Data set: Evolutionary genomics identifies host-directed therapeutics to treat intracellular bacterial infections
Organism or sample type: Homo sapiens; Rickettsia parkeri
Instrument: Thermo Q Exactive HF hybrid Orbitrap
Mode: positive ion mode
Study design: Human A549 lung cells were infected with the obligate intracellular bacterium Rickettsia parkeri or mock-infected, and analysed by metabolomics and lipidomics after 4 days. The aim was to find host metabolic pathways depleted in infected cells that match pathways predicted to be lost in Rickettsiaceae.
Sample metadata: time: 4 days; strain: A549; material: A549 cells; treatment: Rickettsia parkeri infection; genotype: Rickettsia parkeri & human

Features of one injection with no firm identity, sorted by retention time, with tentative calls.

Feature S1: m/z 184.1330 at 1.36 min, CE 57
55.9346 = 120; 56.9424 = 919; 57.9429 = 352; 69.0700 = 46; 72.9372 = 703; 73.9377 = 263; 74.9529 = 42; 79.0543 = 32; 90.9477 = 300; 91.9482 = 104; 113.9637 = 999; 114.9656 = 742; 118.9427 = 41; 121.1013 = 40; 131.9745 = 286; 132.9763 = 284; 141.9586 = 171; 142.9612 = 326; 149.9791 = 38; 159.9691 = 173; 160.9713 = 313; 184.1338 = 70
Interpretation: Reads as inorganic or metal-containing ion. (p = 0.80) The spectrum may be mixed.

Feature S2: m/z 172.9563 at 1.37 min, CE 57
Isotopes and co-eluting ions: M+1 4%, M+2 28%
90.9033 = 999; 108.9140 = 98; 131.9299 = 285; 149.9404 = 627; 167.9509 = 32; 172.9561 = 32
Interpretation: Reads as inorganic or metal-containing ion. (p = 0.80)

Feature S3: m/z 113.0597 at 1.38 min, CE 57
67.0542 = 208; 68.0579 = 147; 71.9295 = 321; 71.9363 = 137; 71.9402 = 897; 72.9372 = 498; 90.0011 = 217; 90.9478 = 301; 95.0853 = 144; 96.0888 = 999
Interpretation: Best ion formula, uncertain: C6H9O2+. Some main peaks are unassigned, so the spectrum may be mixed. The spectrum may be mixed.
